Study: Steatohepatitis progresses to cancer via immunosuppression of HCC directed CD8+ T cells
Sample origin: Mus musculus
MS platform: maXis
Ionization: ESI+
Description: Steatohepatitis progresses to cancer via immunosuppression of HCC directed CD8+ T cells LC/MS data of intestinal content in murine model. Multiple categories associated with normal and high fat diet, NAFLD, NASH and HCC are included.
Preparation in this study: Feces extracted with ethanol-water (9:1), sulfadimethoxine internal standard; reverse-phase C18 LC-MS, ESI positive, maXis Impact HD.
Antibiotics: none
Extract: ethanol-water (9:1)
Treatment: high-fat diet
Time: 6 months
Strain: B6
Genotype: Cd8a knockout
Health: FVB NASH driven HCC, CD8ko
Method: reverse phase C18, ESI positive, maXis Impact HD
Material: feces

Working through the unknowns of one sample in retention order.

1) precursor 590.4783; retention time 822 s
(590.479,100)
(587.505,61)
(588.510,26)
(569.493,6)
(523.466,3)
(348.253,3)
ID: The ion is C34H65NNaO5+. Another ion of the same compound would help confirm this.

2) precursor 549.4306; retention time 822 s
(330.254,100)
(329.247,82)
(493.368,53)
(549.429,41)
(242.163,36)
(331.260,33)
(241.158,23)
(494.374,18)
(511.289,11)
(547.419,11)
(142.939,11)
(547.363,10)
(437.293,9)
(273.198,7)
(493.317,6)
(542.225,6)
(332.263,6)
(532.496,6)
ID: Mass differences fit C4H8 to 493.368. No confident formula. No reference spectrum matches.

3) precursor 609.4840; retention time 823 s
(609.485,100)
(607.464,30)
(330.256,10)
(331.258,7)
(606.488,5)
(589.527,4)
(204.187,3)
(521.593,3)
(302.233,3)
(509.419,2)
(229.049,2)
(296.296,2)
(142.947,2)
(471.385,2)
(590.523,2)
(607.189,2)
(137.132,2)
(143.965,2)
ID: Ion formula probably C38H66NaO4+. Another ion of the same compound would help confirm this.

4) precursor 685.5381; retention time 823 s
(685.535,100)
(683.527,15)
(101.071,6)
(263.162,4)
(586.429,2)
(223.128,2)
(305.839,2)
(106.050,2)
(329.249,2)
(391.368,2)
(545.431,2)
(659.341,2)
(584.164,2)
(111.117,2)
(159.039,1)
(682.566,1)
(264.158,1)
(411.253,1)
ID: Small ions: 111.117 C8H15+, 106.050 C3H8NO3+, 101.071 C4H9N2O+. No confident formula. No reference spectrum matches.

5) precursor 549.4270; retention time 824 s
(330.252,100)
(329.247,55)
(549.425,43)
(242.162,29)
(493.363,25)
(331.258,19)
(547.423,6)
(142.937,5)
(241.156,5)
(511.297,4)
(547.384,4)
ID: Mass differences fit C4H8 to 493.363. Candidate ion formulas, none certain: C32H57N2O5+, score 0.24. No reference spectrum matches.

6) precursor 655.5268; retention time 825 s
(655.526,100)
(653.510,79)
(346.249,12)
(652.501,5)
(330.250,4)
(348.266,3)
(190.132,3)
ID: Candidate ion formulas, none certain: C37H71N2O7+, score 0.19. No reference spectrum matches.

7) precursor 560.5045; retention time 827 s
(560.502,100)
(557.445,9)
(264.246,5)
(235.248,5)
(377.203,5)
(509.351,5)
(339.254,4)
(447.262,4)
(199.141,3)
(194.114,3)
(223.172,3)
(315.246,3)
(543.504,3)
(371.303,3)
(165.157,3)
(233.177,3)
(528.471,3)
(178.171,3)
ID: Ion formula probably C36H66NO3+. A better scan would help confirm this.

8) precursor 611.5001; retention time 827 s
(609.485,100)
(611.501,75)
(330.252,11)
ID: Ion formula probably C40H67O4+. A better scan would help confirm this.
